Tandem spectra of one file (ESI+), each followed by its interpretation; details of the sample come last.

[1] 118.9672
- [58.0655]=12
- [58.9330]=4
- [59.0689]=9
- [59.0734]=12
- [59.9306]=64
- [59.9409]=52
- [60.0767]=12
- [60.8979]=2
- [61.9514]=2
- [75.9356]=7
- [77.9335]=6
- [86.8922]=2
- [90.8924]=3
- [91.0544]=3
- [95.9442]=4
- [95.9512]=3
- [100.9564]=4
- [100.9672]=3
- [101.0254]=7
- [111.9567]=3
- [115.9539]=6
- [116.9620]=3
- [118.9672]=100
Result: Reads as inorganic or metal-containing ion. Elutes at 0.3 min.

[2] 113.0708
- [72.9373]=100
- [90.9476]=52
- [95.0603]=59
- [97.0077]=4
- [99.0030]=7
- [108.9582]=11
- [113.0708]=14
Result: C5H9N2O+; most likely C5H8N2O as [M+H]+. No structure assigned. Some main peaks are unassigned, so the spectrum may be mixed. Elutes at 0.3 min.

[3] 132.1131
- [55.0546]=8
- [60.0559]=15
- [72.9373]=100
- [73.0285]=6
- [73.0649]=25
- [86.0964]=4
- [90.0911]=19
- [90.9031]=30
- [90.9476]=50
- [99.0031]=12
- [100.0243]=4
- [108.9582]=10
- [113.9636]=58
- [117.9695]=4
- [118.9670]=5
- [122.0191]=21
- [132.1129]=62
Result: The ion is C5H14N3O+. A better scan would help confirm this. Some main peaks are unassigned, so the spectrum may be mixed. Elutes at 0.3 min.

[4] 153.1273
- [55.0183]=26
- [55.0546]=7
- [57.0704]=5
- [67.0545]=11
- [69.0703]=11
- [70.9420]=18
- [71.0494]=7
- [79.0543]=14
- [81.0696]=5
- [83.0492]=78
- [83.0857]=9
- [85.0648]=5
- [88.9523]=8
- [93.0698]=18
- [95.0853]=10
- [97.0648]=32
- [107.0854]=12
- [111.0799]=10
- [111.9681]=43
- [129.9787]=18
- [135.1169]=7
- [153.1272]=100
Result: C10H17O+; most likely C10H16O as [M+H]+. No structure assigned. Elutes at 3.5 min.
Candidates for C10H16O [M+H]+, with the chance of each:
2,4-Decadienal, CCCCCC=CC=CC=O, p=0.37
dec-1-en-4-yn-3-ol, C=CC(O)C#CCCCCC, p=0.07
other, p=0.56
Assigned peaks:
m/z 55.0183 C3H3O+
m/z 55.0546 C4H7+
m/z 57.0704 C4H9+
m/z 67.0545 C5H7+
m/z 69.0703 C5H9+
m/z 71.0494 C4H7O+
m/z 79.0543 C6H7+
m/z 81.0696 C6H9+
m/z 83.0492 C5H7O+
m/z 83.0857 C6H11+
m/z 85.0648 C5H9O+
m/z 93.0698 C7H9+
m/z 95.0853 C7H11+
m/z 97.0648 C6H9O+
m/z 107.0854 C8H11+
m/z 111.0799 C7H11O+
m/z 135.1169 C10H15+
m/z 153.1272 C10H17O+ (precursor)

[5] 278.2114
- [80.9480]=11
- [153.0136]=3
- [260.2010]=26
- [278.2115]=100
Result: C17H28NO2+; most likely C17H27NO2 as [M+H]+. No structure assigned. Elutes at 3.9 min.
Candidates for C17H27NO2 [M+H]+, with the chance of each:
CC1CC(O)C23CC4CN(C)CCC4C2C(=O)CC3C1, p=0.08
CC1CC2CC(=O)C3CCCN4CCCCC23C4(O)C1, p=0.03
other, p=0.89
Assigned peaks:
m/z 260.2010 C17H26NO+
m/z 278.2115 C17H28NO2+ (precursor)

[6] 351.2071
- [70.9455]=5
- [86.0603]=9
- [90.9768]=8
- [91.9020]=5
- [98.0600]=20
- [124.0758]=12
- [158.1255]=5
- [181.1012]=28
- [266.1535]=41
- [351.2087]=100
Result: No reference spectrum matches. Tentative formulas, best first: C22H27N2O2+, score 0.69. If right, neutral C22H26N2O2, [M+H]+. If C22H27N2O2+: fragment formulas: 266.1535 C18H20NO+, 181.1012 C14H13+, 124.0758 C7H10NO+, 98.0600 C5H8NO+, 86.0603 C4H8NO+. Elutes at 4.5 min.

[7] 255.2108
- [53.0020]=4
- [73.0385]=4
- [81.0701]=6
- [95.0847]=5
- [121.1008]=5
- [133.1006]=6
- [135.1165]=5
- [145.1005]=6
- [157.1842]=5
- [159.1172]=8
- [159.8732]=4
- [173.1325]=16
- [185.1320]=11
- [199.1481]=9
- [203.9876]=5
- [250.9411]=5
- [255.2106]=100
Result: Best ion formula, uncertain: C19H27+. Elutes at 4.6 min.
Assigned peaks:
m/z 81.0701 C6H9+
m/z 95.0847 C7H11+
m/z 121.1008 C9H13+
m/z 133.1006 C10H13+
m/z 135.1165 C10H15+
m/z 145.1005 C11H13+
m/z 159.1172 C12H15+
m/z 173.1325 C13H17+
m/z 185.1320 C14H17+
m/z 199.1481 C15H19+
m/z 255.2106 C19H27+ (precursor)

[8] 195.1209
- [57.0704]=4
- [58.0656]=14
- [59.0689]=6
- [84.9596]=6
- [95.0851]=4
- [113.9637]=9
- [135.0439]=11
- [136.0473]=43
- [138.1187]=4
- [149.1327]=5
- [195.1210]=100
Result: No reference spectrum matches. Formula: undetermined. Precursor loses C3H9N to 136.0473. Low-mass fragments fit 149.1327 C11H17+, 95.0851 C7H11+, 58.0656 C3H8N+. Elutes at 5.2 min.

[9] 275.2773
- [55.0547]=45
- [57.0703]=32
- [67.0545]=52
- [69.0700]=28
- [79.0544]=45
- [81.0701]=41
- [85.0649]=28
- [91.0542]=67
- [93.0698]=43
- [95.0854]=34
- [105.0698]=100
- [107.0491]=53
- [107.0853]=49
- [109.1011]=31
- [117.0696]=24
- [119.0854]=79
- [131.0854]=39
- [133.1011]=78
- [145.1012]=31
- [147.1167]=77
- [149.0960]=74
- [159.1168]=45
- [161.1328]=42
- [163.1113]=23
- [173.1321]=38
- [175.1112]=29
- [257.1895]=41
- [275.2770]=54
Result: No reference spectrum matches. Formula: undetermined. Low-mass fragments fit 69.0700 C5H9+, 67.0545 C5H7+, 57.0703 C4H9+. Elutes at 5.2 min.

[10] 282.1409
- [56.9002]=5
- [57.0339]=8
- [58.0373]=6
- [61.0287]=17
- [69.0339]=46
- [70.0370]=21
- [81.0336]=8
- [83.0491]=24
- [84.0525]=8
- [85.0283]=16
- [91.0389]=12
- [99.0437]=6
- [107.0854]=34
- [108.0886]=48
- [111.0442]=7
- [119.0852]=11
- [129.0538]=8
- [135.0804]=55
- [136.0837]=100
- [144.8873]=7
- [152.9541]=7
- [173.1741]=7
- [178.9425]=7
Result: Best ion formula, uncertain: C15H21O5+. What was isolated is the M+1 isotope of that ion. Elutes at 5.6 min.

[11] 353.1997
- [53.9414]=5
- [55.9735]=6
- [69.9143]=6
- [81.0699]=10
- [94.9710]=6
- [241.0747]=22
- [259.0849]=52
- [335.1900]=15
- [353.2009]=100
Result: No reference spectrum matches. Formula: undetermined. Precursor loses H2O to 335.1900. Low-mass fragments fit 81.0699 C6H9+. Elutes at 5.6 min.

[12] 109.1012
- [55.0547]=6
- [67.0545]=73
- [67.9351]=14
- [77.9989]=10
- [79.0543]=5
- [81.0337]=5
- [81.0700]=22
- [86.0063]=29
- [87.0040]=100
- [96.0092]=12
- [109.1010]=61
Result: The ion is C8H13+. Elutes at 6.0 min.

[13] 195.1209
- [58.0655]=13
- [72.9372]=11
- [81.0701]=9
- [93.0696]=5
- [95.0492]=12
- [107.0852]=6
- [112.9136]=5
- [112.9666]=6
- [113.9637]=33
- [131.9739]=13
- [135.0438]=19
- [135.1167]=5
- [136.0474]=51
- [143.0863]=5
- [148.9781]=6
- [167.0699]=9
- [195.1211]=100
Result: Best ion formula, uncertain: C12H19S+. May be an in-source fragment. Some main peaks are unassigned, so the spectrum may be mixed. Elutes at 6.1 min.

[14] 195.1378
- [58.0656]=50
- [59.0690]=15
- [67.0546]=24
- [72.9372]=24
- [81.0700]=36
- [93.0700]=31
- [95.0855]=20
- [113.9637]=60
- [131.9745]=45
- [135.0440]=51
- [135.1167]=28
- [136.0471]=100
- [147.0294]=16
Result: C12H19O2+; most likely C12H18O2 as [M+H]+. No structure assigned. Elutes at 6.5 min.

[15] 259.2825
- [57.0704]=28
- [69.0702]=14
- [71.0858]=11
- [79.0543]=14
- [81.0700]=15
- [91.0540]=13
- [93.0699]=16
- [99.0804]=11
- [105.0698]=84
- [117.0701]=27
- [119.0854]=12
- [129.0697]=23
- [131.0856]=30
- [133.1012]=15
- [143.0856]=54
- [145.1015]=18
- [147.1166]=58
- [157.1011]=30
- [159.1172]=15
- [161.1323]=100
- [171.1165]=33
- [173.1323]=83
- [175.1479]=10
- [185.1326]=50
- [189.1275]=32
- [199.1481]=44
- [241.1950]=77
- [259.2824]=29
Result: Best ion formula, uncertain: C16H36NO+. What was isolated is the M+1 isotope of that ion. Elutes at 6.6 min.

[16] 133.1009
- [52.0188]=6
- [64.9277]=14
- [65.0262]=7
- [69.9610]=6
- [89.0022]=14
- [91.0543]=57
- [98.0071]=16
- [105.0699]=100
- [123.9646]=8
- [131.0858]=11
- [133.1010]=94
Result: The ion is C10H13+. A better scan would help confirm this. Elutes at 6.6 min.
Assigned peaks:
m/z 91.0543 C7H7+
m/z 105.0699 C8H9+
m/z 133.1010 C10H13+ (precursor)

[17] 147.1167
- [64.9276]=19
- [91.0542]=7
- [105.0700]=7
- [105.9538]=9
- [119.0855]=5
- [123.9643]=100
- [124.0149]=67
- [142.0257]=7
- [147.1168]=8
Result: Best ion formula, uncertain: C11H15+. Some main peaks are unassigned, so the spectrum may be mixed. Elutes at 6.6 min.

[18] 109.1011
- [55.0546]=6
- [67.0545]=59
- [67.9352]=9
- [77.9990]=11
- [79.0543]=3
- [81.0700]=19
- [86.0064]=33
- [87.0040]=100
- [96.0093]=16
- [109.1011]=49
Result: The ion is C8H13+. May be an in-source fragment. Some main peaks are unassigned, so the spectrum may be mixed. Elutes at 7.2 min.

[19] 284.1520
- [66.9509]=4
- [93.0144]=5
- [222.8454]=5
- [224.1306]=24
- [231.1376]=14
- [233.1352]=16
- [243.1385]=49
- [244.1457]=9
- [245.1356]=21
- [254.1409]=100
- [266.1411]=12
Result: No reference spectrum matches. Tentative formulas, best first: C14H23ClN3O+, score 0.61; C13H23N3O2P+, score 0.21. If right, neutral C14H22ClN3O, [M+H]+. If C14H23ClN3O+: assigned ions: 266.1411 C14H21ClN3+, 254.1409 C13H21ClN3+, 244.1457 C13H23ClNO+. Precursor loses H2O to 266.1411, CH2O to 254.1409. Elutes at 7.2 min.

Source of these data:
Source given for the study: environmental samples
Acquired on: Q Exactive
Preparation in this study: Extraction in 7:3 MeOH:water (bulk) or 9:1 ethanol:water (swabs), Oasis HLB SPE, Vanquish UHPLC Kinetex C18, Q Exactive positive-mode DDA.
This injection: method: C18 reversed-phase, positive mode, Q Exactive DDA
Project: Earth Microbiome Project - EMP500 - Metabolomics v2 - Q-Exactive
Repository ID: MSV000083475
